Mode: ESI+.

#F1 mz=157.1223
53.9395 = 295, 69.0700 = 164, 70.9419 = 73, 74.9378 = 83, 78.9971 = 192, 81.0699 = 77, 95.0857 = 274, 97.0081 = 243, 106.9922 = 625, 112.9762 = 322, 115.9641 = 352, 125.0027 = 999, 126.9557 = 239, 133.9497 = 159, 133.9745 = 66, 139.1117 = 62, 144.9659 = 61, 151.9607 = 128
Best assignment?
C9H17O2+; most likely C9H16O2 as [M+H]+. No structure assigned. Much of the strong signal is not assigned to this ion.

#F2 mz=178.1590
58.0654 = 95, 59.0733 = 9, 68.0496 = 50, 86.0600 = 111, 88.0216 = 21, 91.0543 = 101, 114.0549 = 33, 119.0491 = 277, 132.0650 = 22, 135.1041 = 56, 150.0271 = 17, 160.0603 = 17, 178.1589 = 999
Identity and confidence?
C12H20N+; most likely C12H19N as [M+H]+. No structure assigned.

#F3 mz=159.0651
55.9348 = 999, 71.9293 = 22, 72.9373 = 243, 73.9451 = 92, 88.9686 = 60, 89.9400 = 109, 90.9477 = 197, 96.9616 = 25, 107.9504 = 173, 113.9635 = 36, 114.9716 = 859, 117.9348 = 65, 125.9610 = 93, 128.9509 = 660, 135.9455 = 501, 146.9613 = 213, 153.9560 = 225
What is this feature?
Likely inorganic or metal-containing ion.

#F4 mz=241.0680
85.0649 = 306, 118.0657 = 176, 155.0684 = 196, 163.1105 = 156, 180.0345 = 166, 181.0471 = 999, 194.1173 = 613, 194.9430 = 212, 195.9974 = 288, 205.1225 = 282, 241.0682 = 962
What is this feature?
[M+Na]+ of C9H14O6; best candidate, uncertain: triacetin, CC(=O)OCC(COC(C)=O)OC(C)=O.

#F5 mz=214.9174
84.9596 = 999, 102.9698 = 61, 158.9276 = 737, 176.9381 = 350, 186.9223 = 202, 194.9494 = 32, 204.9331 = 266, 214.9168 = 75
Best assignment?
Likely inorganic or metal-containing ion.

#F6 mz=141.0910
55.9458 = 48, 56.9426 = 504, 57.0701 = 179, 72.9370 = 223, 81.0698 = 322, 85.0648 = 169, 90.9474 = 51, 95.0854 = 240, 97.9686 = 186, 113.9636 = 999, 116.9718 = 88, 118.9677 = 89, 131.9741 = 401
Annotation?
C8H13O2+; most likely C8H12O2 as [M+H]+. No structure assigned. Much of the strong signal is not assigned to this ion.

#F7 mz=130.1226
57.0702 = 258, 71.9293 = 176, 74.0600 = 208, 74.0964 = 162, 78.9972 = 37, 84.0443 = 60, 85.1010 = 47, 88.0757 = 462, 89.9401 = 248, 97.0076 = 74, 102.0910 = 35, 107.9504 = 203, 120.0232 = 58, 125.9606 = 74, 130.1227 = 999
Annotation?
[M+H]+ of C7H15NO; best candidate, uncertain: Heptanamide, CCCCCCC(N)=O. Likely class: Fatty Acyls.
Possible structures for C7H15NO [M+H]+ (probability): Heptanamide, CCCCCCC(N)=O 54%; something else 46%
Peak formulas, by exact mass: 57.0702 = C4H9+ loss of C3H7NO; 74.0600 = C3H8NO+ loss of C4H8; 74.0964 = C4H12N+ loss of C3H4O; 85.1010 = C6H13+ loss of CH3NO; 88.0757 = C4H10NO+ loss of C3H6; 102.0910 = C5H12NO+ loss of C2H4; 130.1227 = precursor

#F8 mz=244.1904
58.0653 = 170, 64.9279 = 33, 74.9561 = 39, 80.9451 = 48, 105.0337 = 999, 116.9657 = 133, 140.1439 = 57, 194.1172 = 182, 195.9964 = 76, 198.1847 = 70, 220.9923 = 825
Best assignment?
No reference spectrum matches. Formula: undetermined. Fragments with one fitting formula: 140.1439 C9H18N+, 58.0653 C3H8N+.

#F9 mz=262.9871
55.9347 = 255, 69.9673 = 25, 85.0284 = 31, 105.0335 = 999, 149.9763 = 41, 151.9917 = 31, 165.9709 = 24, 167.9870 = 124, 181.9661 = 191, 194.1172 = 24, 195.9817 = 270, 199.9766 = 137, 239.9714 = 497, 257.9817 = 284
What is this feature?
Likely inorganic or metal-containing ion.

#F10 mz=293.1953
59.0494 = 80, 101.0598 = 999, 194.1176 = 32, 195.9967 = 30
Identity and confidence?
C14H29O6+; most likely C14H28O6 as [M+H]+. No structure assigned.
Peak formulas, by exact mass: 59.0494 = C3H7O+; 101.0598 = C5H9O2+

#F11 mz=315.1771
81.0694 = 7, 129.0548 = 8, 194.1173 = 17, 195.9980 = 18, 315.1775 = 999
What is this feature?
Ion formula probably C14H28NaO6+.

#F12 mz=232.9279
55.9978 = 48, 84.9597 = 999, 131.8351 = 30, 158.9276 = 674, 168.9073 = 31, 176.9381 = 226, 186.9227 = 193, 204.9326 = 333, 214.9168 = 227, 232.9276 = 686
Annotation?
Likely inorganic or metal-containing ion.

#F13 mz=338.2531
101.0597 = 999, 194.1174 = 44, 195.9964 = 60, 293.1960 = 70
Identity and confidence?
Ion formula probably C16H36NO6+.
Peak formulas, by exact mass: 101.0597 = C5H9O2+; 293.1960 = C14H29O6+ loss of C2H7N

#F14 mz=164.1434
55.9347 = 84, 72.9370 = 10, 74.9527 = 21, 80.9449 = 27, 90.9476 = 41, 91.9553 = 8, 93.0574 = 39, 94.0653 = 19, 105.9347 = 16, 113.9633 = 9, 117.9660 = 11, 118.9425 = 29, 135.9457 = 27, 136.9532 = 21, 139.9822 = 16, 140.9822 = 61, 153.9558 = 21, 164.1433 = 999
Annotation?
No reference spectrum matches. Formula: undetermined. Fragments with one fitting formula: 94.0653 C6H8N+.

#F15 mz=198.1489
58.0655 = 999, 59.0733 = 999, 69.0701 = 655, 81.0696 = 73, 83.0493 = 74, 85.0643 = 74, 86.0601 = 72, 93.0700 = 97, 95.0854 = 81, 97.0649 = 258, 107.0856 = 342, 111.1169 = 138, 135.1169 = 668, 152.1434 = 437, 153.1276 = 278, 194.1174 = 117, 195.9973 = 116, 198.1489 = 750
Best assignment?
Ion formula probably C11H20NO2+.
Peak formulas, by exact mass: 58.0655 = C3H8N+; 69.0701 = C5H9+; 81.0696 = C6H9+; 83.0493 = C5H7O+; 85.0643 = C5H9O+; 86.0601 = C4H8NO+; 93.0700 = C7H9+; 95.0854 = C7H11+; 97.0649 = C6H9O+; 107.0856 = C8H11+ loss of C3H9NO2; 111.1169 = C8H15+ loss of C3H5NO2; 135.1169 = C10H15+ loss of CH5NO2; 152.1434 = C10H18N+ loss of CH2O2; 153.1276 = C10H17O+ loss of CH3NO; 198.1489 = precursor

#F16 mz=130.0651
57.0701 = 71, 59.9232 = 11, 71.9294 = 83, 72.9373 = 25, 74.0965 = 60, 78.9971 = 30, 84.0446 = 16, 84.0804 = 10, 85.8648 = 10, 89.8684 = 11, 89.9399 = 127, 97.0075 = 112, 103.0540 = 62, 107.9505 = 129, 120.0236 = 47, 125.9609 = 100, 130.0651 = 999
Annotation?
Ion formula probably C9H8N+. The call may need more than this one scan.

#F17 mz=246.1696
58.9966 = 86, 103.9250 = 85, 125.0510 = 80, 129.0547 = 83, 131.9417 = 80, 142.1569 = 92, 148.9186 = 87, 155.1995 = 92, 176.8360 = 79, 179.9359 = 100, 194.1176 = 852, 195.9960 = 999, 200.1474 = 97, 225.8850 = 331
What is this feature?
Ion formula probably C12H24NO4+. Much of the strong signal is not assigned to this ion.

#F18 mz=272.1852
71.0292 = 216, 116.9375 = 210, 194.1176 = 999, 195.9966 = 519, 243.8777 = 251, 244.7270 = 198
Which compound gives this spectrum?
C14H26NO4+; most likely C14H25NO4 as [M+H]+. No structure assigned. Much of the strong signal is not assigned to this ion.

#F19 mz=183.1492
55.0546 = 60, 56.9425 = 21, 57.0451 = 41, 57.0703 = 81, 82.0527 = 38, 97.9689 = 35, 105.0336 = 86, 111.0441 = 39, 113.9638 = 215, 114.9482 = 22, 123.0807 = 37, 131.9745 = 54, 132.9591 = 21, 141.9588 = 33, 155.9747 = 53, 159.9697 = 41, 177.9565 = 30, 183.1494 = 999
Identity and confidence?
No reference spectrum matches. Formula: undetermined. Fragments with one fitting formula: 123.0807 C8H11O+, 57.0703 C4H9+, 57.0451 C2H5N2+, 55.0546 C4H7+.

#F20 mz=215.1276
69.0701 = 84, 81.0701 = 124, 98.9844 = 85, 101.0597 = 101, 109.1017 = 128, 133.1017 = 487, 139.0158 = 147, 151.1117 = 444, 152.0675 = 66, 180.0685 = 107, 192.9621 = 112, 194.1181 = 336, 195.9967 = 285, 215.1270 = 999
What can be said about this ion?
Ion formula probably C11H19O4+.
Possible structures for C11H18O4 [M+H]+ (probability): alpha-Carboxy-delta-decalactone, CCCCCC1CCC(C(=O)O)C(=O)O1 13%; 2-(2-oxo-5-pentyloxolan-3-yl)acetic acid, CCCCCC1CC(CC(=O)O)C(=O)O1 7%; 2-Carboxy-5,7-dimethyl-4-octanolide, CC(C)CC(C)C1CC(C(=O)O)C(=O)O1 4%; something else 76%
Peak formulas, by exact mass: 69.0701 = C5H9+; 81.0701 = C6H9+; 101.0597 = C5H9O2+; 109.1017 = C8H13+; 133.1017 = C10H13+ loss of CH6O4; 151.1117 = C10H15O+ loss of CH2O2 + H2O; 215.1270 = precursor

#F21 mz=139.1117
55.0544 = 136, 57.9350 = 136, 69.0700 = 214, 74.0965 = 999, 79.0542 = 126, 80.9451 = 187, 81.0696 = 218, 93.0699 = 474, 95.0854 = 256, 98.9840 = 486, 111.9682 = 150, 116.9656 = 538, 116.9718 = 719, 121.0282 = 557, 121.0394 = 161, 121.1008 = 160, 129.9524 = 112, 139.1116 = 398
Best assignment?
Ion formula C9H15O+; adduct and structure open. Much of the strong signal is not assigned to this ion.

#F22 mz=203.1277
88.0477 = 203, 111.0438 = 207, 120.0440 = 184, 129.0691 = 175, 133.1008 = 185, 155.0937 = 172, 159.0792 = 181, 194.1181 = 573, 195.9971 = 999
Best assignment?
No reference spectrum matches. Formula: undetermined.

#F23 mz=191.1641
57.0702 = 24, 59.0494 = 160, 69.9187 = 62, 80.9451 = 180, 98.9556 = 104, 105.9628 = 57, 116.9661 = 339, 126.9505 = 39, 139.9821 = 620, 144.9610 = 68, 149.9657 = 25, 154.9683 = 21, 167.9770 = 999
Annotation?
Likely inorganic or metal-containing ion.

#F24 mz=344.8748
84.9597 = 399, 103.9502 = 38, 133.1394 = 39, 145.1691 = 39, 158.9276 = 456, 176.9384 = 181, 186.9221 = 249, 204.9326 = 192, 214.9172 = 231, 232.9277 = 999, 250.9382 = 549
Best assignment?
Likely inorganic or metal-containing ion.

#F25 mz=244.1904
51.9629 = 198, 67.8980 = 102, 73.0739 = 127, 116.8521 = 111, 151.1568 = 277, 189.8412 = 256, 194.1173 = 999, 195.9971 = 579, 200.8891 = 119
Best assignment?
Ion formula probably C13H26NO3+. Much of the strong signal is not assigned to this ion.
